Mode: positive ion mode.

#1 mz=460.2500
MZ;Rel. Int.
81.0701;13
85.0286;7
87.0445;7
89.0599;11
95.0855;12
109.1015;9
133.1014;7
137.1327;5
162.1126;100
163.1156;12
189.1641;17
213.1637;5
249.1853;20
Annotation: By mass alone: 162.1126 C7H16NO3+, 133.1014 C10H13+, 109.1015 C8H13+, 95.0855 C7H11+, 89.0599 C4H9O2+, 87.0445 C4H7O2+, 85.0286 C4H5O2+, 81.0701 C6H9+. Candidate ion formulas, none certain: C26H38NO4S+ 0.27. Retention 4.9 min.

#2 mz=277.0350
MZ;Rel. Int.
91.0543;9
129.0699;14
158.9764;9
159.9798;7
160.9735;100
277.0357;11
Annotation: Likely inorganic or metal-containing ion. Confidence 0.80. Retention 5.0 min.

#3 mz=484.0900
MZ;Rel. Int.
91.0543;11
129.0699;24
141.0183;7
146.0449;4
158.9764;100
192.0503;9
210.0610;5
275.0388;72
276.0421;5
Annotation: Candidate ion formulas, none certain: C20H22NO11S+ 0.85. If right, neutral C20H18O11S, [M+NH4]+. Under C20H22NO11S+: peaks explained: 275.0388 C10H11O9+, 210.0610 C6H12NO7+, 192.0503 C6H10NO6+, 158.9764 CH3O9+, 141.0183 C6H5O4+, 129.0699 C10H9+, 91.0543 C7H7+. Retention 5.0 min.

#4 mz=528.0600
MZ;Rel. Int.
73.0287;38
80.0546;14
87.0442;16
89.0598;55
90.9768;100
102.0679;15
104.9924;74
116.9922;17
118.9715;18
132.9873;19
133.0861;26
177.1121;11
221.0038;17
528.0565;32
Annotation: By mass alone: 133.0861 C6H13O3+, 89.0598 C4H9O2+, 87.0442 C4H7O2+, 73.0287 C3H5O2+. Commonly read as 133.0861 (polyethylene glycol unit), 89.0598 (polyethylene glycol unit), though other structures fit. Retention 5.0 min.

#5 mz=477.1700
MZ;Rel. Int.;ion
72.8856;4;
89.0596;6;C4H9O2+
133.0646;13;C9H9O+
133.0862;10;C6H13O3+
151.1131;5;
189.0159;9;C8H6NaO4+
301.1409;100;C16H22NaO4+ loss of C6H8O6
Annotation: Ion C22H30NaO10+, likely [M+Na]+ of C22H30O10; structure open. Confidence 0.85. Retention 5.1 min.

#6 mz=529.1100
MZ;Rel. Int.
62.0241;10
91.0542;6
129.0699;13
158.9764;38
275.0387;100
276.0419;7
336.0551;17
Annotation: By mass alone: 129.0699 C10H9+, 91.0542 C7H7+. Retention 5.1 min.

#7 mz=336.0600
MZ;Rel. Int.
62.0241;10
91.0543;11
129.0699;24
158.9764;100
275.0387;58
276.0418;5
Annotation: By mass alone: 129.0699 C10H9+, 91.0543 C7H7+. Retention 5.1 min.

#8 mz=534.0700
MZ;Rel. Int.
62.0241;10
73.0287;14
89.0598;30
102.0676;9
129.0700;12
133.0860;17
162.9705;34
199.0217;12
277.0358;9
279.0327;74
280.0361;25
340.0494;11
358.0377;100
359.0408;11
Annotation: Mass differences fit C6H8O6 to 358.0377. By mass alone: 133.0860 C6H13O3+, 129.0700 C10H9+, 89.0598 C4H9O2+, 73.0287 C3H5O2+. Commonly read as 133.0860 (polyethylene glycol unit), 89.0598 (polyethylene glycol unit), though other structures fit. Retention 5.1 min.

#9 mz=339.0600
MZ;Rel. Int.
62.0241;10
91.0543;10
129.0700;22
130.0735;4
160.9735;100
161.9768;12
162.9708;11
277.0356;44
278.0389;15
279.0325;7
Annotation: By mass alone: 129.0700 C10H9+, 91.0543 C7H7+. Retention 5.1 min.

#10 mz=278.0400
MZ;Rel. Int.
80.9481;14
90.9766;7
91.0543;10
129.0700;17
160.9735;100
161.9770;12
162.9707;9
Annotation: Likely inorganic or metal-containing ion. Confidence 0.80. Retention 5.1 min.

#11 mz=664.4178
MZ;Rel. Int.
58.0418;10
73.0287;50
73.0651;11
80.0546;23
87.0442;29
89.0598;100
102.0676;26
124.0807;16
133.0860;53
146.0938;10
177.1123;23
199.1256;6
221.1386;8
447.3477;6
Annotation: By mass alone: 133.0860 C6H13O3+, 89.0598 C4H9O2+, 87.0442 C4H7O2+, 73.0651 C4H9O+, 73.0287 C3H5O2+. Commonly read as 133.0860 (polyethylene glycol unit), 89.0598 (polyethylene glycol unit), though other structures fit. Candidate ion formulas, none certain: C33H63NO10P+ 0.48. Retention 5.1 min.

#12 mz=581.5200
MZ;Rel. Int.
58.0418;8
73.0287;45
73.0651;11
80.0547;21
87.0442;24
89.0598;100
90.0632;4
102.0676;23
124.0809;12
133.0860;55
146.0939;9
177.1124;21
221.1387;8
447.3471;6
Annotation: By mass alone: 133.0860 C6H13O3+, 89.0598 C4H9O2+, 87.0442 C4H7O2+, 73.0651 C4H9O+, 73.0287 C3H5O2+. Commonly read as 133.0860 (polyethylene glycol unit), 89.0598 (polyethylene glycol unit), though other structures fit. Retention 5.1 min.

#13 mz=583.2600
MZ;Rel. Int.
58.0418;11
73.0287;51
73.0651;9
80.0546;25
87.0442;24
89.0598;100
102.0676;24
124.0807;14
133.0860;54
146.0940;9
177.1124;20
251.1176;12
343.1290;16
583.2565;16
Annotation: By mass alone: 133.0860 C6H13O3+, 89.0598 C4H9O2+, 87.0442 C4H7O2+, 73.0651 C4H9O+, 73.0287 C3H5O2+. Commonly read as 133.0860 (polyethylene glycol unit), 89.0598 (polyethylene glycol unit), though other structures fit. Retention 5.2 min.

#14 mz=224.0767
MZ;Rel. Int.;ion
85.0286;11;C4H5O2+ loss of C3H9NO5
95.0128;12;C5H3O2+ loss of C2H11NO5
100.0394;20;C4H6NO2+ loss of C3H8O5
102.0550;21;C4H8NO2+ loss of C3H6O5
113.9638;20;
131.9743;7;
141.0183;100;C6H5O4+ loss of CH9NO3
141.9585;11;
155.9749;20;
159.9693;19;
177.9564;11;
188.0559;7;C7H10NO5+ loss of 2 H2O
200.9724;12;
206.0661;21;C7H12NO6+ loss of H2O
Annotation: Ion formula probably C7H14NO7+. Confidence 0.78. Retention 5.2 min.
Structure candidates for C7H13NO7 [M+H]+, most likely first: C-(1-hydrogyl-beta-glucopyranosyl) formamide, NC(=O)C1(O)OC(CO)C(O)C(O)C1O 20% | 3,4,5,6-tetrahydroxy-N-(hydroxymethyl)-2-oxohexanamide, O=C(NCO)C(=O)C(O)C(O)C(O)CO 11% | none of these 69%

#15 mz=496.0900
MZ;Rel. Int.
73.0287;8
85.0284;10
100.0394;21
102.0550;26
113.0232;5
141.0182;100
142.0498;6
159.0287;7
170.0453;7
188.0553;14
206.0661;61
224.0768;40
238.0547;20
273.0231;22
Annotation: Candidate ion formulas, none certain: C21H22NO11S+ 0.84. Under C21H22NO11S+: main product ions: 273.0231 C10H9O9+, 238.0547 C7H12NO8+, 224.0768 C7H14NO7+, 206.0661 C7H12NO6+, 188.0553 C7H10NO5+, 170.0453 C7H8NO4+, 159.0287 C6H7O5+, 141.0182 C6H5O4+, 113.0232 C5H5O3+, 85.0284 C4H5O2+, 73.0287 C3H5O2+. Retention 5.2 min.

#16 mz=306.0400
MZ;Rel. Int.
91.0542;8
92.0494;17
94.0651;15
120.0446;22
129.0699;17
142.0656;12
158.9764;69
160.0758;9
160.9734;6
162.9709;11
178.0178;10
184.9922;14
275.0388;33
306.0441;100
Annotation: By mass alone: 94.0651 C6H8N+, 92.0494 C6H6N+, 91.0542 C7H7+. Retention 5.2 min.

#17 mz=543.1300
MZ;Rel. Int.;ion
76.0395;100;C2H6NO2+
89.0597;6;C4H9O2+
91.0543;8;C7H7+
129.0699;13;C10H9+
158.9764;47;C7H5Cl2+
275.0387;100;C16H13Cl2+
276.0419;9;
350.0713;47;C18H18Cl2NO2+ loss of C6H11NO6
351.0745;4;
Annotation: Ion C24H29Cl2N2O8+, likely [M+NH4]+ of C24H25Cl2NO8; structure open. Confidence 0.81. Retention 5.2 min.
Structure candidates for C24H25Cl2NO8 [M+NH4]+, most likely first: Sertraline carbamoyl glucuronide, CN(C(=O)OC1OC(C(=O)O)C(O)C(O)C1O)C1CCC(c2ccc(Cl)c(Cl)c2)c2ccccc21 48% | O=C(COC1OC(C(=O)O)C(O)C(O)C1O)NC1CCC(c2ccc(Cl)c(Cl)c2)c2ccccc21 (in silico) 4% | none of these 48%

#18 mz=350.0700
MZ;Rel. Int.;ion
76.0396;77;C2H6NO2+
91.0543;12;C7H7+
129.0699;26;C10H9+
158.9764;100;C7H5Cl2+ loss of C11H13NO2
159.9796;5;
160.9734;8;
275.0387;74;C16H13Cl2+ loss of C2H5NO2
276.0418;6;
Annotation: Tentatively COC(=O)NC1CCC(c2ccc(Cl)c(Cl)c2)c2ccccc21 or a related isomer (C18H17Cl2NO2, [M+H]+). Confidence 0.51. Retention 5.2 min.
Structure candidates for C18H17Cl2NO2 [M+H]+, most likely first: COC(=O)NC1CCC(c2ccc(Cl)c(Cl)c2)c2ccccc21 15% | CN(C(=O)O)C1CCC(c2ccc(Cl)c(Cl)c2)c2ccccc21 (in silico) 7% | none of these 78%

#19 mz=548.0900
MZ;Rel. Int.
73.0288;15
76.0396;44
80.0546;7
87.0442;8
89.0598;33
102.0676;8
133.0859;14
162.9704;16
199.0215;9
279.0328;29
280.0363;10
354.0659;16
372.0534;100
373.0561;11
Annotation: By mass alone: 133.0859 C6H13O3+, 89.0598 C4H9O2+, 87.0442 C4H7O2+, 76.0396 C2H6NO2+, 73.0288 C3H5O2+. Commonly read as 89.0598 (polyethylene glycol unit), though other structures fit. Retention 5.2 min.

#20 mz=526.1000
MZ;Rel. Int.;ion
58.0419;8;
73.0288;26;C3H5O2+
76.0396;94;C2H6NO2+
80.0547;12;
87.0443;5;C4H7O2+
89.0598;38;C4H9O2+
91.0547;10;C7H7+
102.0676;8;
129.0704;15;C10H9+
133.0862;19;C6H13O3+
158.9766;70;C7H5Cl2+
177.1127;4;C8H17O4+
275.0387;100;C16H13Cl2+
350.0723;13;C18H18Cl2NO2+ loss of C6H8O6
Annotation: Ion formula probably C24H26Cl2NO8+. Another ion of the same compound would help confirm this. Confidence 0.58. Retention 5.2 min.

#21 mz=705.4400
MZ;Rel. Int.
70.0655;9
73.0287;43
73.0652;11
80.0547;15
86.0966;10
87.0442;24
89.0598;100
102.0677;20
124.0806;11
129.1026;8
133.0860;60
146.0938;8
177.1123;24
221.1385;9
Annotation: By mass alone: 133.0860 C6H13O3+, 129.1026 C6H13N2O+, 89.0598 C4H9O2+, 87.0442 C4H7O2+, 86.0966 C5H12N+, 73.0652 C4H9O+, 73.0287 C3H5O2+, 70.0655 C4H8N+. Commonly read as 133.0860 (polyethylene glycol unit), 89.0598 (polyethylene glycol unit), though other structures fit. Retention 5.3 min.

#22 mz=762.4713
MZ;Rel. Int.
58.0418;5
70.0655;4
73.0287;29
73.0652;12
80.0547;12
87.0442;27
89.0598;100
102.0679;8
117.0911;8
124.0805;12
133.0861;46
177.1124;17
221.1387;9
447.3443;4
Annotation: By mass alone: 133.0861 C6H13O3+, 117.0911 C6H13O2+, 89.0598 C4H9O2+, 87.0442 C4H7O2+, 73.0652 C4H9O+, 73.0287 C3H5O2+. Commonly read as 133.0861 (polyethylene glycol unit), 89.0598 (polyethylene glycol unit), though other structures fit. Retention 5.3 min.

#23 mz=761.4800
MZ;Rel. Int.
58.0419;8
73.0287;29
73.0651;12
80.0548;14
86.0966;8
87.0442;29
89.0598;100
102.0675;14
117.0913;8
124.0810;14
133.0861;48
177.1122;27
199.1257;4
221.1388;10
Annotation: By mass alone: 133.0861 C6H13O3+, 117.0913 C6H13O2+, 89.0598 C4H9O2+, 87.0442 C4H7O2+, 86.0966 C5H12N+, 73.0651 C4H9O+, 73.0287 C3H5O2+. Commonly read as 133.0861 (polyethylene glycol unit), 89.0598 (polyethylene glycol unit), though other structures fit. Retention 5.4 min.

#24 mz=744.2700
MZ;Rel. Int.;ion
58.0417;7;
70.0655;9;C4H8N+
73.0287;34;C3H5O2+
73.0651;16;C4H9O+
80.0545;17;
84.0808;7;C5H10N+
86.0967;10;C5H12N+
87.0442;33;C4H7O2+
89.0598;100;C4H9O2+
102.0676;25;
124.0805;11;
133.0860;59;C6H13O3+
177.1124;29;C8H17O4+
199.1253;7;
Annotation: Ion formula probably C33H46NO18+. Confidence 0.77. Retention 5.4 min.

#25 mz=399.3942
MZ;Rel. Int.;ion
64.9779;9;
71.0859;9;C5H11+
90.9766;6;
100.1122;94;C6H14N+
117.1388;22;C6H17N2+
194.9353;6;
249.2531;5;
262.9246;6;
306.1241;6;
312.2365;5;
358.0556;32;
381.3846;100;C24H49N2O+ loss of H2O
382.3892;8;
399.3947;65;C24H51N2O2+ precursor
Annotation: Ion formula probably C24H51N2O2+. The call may need more than this one scan. Confidence 0.56. Retention 5.4 min.
Structure candidates for C24H50N2O2 [M+H]+, most likely first: N-(6-aminohexyl)-12-hydroxyoctadecanamide, CCCCCCC(O)CCCCCCCCCCC(=O)NCCCCCCN 23% | none of these 77%

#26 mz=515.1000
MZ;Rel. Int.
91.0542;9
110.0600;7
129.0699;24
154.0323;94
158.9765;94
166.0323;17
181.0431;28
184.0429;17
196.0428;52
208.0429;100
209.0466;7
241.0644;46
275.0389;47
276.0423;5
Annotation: By mass alone: 129.0699 C10H9+, 110.0600 C6H8NO+, 91.0542 C7H7+. Retention 5.4 min.

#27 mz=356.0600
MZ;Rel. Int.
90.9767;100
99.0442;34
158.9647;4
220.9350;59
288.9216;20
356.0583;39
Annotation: Likely inorganic or metal-containing ion. Confidence 0.65. Retention 5.4 min.

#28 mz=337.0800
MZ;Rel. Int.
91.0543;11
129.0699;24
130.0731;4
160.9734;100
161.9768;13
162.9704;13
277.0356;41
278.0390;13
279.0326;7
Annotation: By mass alone: 129.0699 C10H9+, 91.0543 C7H7+. Retention 5.5 min.

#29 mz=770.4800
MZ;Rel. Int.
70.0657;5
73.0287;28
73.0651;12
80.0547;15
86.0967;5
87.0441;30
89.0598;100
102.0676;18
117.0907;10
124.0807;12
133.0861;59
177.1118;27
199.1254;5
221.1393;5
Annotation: By mass alone: 133.0861 C6H13O3+, 89.0598 C4H9O2+, 87.0441 C4H7O2+, 86.0967 C5H12N+, 73.0651 C4H9O+, 73.0287 C3H5O2+. Commonly read as 133.0861 (polyethylene glycol unit), 89.0598 (polyethylene glycol unit), though other structures fit. Retention 5.5 min.

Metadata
Sample origin: Homo sapiens
Instrument: Q Exactive
Preparation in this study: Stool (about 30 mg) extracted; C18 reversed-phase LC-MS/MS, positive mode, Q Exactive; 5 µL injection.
Material: feces
Clinical group: inflammatory bowel disease
Method: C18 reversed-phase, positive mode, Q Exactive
Study: SEED - Hyperbaric
Keywords: stool
